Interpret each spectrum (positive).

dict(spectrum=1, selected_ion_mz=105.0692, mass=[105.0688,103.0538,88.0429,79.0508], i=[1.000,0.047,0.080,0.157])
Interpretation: Composition C8H9+; not identified further. A better scan would help confirm this. Elutes at 12.2 min.

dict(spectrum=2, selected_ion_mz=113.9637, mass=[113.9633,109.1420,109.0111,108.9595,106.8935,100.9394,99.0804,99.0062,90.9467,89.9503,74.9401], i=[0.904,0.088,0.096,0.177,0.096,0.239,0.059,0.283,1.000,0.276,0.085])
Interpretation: Likely inorganic or metal-containing ion. Elutes at 11.5 min.

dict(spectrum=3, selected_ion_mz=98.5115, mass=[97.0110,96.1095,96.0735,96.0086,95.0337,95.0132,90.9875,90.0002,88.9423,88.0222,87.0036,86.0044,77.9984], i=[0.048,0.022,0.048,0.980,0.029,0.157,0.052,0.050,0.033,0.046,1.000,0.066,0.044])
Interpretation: No confident formula. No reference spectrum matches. Elutes at 12.5 min.

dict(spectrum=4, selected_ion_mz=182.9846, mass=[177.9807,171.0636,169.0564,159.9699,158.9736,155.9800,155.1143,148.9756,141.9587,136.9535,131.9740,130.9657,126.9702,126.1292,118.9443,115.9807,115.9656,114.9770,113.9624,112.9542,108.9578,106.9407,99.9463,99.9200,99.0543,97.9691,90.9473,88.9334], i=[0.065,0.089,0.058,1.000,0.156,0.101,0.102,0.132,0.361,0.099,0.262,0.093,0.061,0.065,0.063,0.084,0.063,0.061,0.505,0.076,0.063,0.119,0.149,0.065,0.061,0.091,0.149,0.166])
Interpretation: Likely inorganic or metal-containing ion. A better scan would help confirm this. Elutes at 12.6 min.

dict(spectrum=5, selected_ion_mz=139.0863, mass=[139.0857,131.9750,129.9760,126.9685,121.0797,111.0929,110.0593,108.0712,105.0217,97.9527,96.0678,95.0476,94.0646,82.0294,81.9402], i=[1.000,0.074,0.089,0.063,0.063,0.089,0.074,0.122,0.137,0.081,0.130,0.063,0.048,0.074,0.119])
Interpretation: Ion formula probably C7H11N2O+. Elutes at 11.4 min.

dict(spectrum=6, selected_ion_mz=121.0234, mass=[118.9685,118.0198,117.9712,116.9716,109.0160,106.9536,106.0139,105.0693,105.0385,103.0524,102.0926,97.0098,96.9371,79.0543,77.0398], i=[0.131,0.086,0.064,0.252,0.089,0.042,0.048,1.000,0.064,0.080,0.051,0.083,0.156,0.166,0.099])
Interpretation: No confident formula. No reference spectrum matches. Elutes at 12.0 min.

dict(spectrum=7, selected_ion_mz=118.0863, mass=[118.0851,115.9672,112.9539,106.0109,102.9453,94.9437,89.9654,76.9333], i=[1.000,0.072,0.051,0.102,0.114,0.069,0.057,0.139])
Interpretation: Ion formula probably C5H12NO2+. Elutes at 11.6 min.

dict(spectrum=8, selected_ion_mz=122.0957, mass=[122.0944,116.9758,112.9705,112.0161,106.0720,105.0699,99.9476,99.0037,98.0079,89.0029,88.9509], i=[0.257,0.026,0.028,0.024,0.061,1.000,0.032,0.039,0.046,0.054,0.038], assignment=["","","","","","C8H9+ (loss of NH3)","","","","",""])
Interpretation: Composition C8H12N+; not identified further. Class: Benzene and substituted derivatives. A better scan would help confirm this. Elutes at 12.1 min.

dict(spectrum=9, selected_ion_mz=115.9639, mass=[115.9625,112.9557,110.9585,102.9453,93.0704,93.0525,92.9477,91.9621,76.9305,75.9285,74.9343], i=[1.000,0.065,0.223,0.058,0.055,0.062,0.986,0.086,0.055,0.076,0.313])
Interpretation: Likely inorganic or metal-containing ion. Elutes at 12.0 min.

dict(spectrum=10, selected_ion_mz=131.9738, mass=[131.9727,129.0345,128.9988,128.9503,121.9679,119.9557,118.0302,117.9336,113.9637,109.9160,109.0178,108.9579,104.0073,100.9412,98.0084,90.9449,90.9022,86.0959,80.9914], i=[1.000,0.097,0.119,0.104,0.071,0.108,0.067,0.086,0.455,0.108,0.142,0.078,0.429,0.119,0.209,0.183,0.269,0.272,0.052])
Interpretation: Likely inorganic or metal-containing ion. A better scan would help confirm this. Elutes at 12.6 min.

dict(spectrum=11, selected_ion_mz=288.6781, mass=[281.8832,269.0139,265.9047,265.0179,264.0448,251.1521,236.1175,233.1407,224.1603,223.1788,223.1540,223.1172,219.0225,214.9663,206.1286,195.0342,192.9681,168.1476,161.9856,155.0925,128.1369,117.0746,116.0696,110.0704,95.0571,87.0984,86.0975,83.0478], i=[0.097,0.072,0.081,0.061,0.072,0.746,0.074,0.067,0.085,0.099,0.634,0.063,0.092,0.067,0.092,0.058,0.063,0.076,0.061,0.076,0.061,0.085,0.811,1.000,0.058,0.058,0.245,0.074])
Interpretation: Fragments with one fitting formula: 86.0975 C5H12N+. Possible markers: 86.0975 (leucine or isoleucine immonium). No confident formula. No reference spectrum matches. Elutes at 11.2 min.

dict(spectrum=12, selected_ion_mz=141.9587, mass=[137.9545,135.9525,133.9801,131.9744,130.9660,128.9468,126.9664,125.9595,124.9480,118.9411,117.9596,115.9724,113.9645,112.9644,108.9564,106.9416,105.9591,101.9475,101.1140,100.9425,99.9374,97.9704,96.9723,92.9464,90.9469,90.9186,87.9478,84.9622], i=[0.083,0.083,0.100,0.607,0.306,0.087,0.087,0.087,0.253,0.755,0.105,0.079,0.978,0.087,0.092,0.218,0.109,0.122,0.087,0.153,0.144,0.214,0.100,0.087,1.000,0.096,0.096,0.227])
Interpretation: Likely inorganic or metal-containing ion. Elutes at 12.7 min.

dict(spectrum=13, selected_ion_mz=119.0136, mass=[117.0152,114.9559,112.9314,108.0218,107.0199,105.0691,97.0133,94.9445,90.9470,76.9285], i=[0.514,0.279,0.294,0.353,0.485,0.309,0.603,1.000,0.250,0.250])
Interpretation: Likely inorganic or metal-containing ion. A better scan would help confirm this. Elutes at 11.6 min.

dict(spectrum=14, selected_ion_mz=122.0967, mass=[122.0950,117.9614,113.9890,113.9639,111.9646,109.9403,108.9573,107.9452,106.0734,105.0697,103.0566,99.9485,90.9482,89.9415,79.0183], i=[0.187,0.025,0.034,0.098,0.029,0.021,0.034,0.022,0.067,1.000,0.020,0.159,0.158,0.027,0.038], assignment=["C8H12N+ precursor","","","","","","","","","C8H9+ (loss of NH3)","","","","",""])
Interpretation: Composition C8H12N+; not identified further. Class: Benzene and substituted derivatives. A better scan would help confirm this. Elutes at 12.7 min.

dict(spectrum=15, selected_ion_mz=211.1441, mass=[211.1454,183.1381,168.0783,155.1570,154.0718,150.0613,141.0963,140.9541,138.1268,127.0843,119.0917,114.0871,110.0601,98.0594,86.0958,82.0643], i=[1.000,0.057,0.026,0.061,0.142,0.031,0.038,0.027,0.023,0.025,0.026,0.030,0.027,0.040,0.147,0.022], assignment=["C11H19N2O2+ precursor","","","","","","","","C9H16N+ (loss of C2H3NO2)","","","","C6H8NO+","C5H8NO+","C5H12N+","C5H8N+"])
Interpretation: [M+H]+ of C11H18N2O2; a weak lead is Cyclo(proline-leucine), CC(C)CC1NC(=O)C2CCCN2C1=O or something close to it. Elutes at 11.9 min.
Candidates for C11H18N2O2 [M+H]+, with the chance of each: Cyclo(proline-leucine), CC(C)CC1NC(=O)C2CCCN2C1=O (0.43); CCCCC1NC(=O)C2CCCN2C1=O (0.16); other (0.41)

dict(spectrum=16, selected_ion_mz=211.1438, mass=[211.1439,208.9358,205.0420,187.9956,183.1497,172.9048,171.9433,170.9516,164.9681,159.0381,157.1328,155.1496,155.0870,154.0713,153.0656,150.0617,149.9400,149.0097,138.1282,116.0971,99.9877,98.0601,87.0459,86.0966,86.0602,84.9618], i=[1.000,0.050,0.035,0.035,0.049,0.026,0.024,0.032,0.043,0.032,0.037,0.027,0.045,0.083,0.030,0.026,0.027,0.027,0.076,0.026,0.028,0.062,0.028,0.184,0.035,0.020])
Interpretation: Ion formula probably C11H19N2O2+. Elutes at 12.4 min.

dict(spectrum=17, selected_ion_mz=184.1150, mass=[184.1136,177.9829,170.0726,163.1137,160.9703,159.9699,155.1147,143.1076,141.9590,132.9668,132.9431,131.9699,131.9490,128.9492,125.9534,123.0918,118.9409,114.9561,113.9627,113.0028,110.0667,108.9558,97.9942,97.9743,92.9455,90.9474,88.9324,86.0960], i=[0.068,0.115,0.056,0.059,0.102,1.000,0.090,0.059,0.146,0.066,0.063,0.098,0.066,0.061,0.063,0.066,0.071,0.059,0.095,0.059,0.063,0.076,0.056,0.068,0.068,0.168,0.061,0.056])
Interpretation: Fragments with one fitting formula: 86.0960 C5H12N+. No confident formula. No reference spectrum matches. Elutes at 11.4 min.

dict(spectrum=18, selected_ion_mz=274.2740, mass=[274.2751,256.2630,256.1965,251.9710,235.8675,234.9411,232.0787,231.2495,230.2489,229.1338,223.0247,211.8635,206.1116,203.0852,179.8805,126.9684,120.9121,110.0987,106.0860,106.0487,99.0352,88.0760,84.0784], i=[1.000,0.054,0.010,0.007,0.008,0.006,0.012,0.007,0.010,0.011,0.006,0.010,0.012,0.007,0.008,0.010,0.007,0.010,0.031,0.007,0.007,0.111,0.013], assignment=["C16H36NO2+ precursor","C16H34NO+ (loss of H2O)","","","","","","","C14H32NO+ (loss of C2H4O)","","","","","","","","","","C4H12NO2+","","","C4H10NO+",""])
Interpretation: Likely formula C16H35NO2 ([M+H]+, ion C16H36NO2+). Elutes at 11.5 min.
Candidates, with the chance of each: Lauryldiethanolamine, CCCCCCCCCCCCN(CCO)CCO as [M+H]+ (0.34); Palmitic acid, CCCCCCCCCCCCCCCC(=O)O as [M+NH4]+ (0.11); other (0.55)

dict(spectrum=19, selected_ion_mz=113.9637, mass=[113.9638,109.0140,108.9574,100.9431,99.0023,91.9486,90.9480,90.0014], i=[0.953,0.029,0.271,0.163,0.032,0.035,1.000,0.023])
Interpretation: Likely inorganic or metal-containing ion. Elutes at 12.7 min.

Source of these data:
Study organism: Escherichia coli
Acquired on: maXis 4G
Extract: solid-phase extraction, methanol eluate
Material: culture supernatant
Medium: tryptic soy broth
Title: AMG Bloom Attack
Keywords: bacteria, cultures, bloom
MassIVE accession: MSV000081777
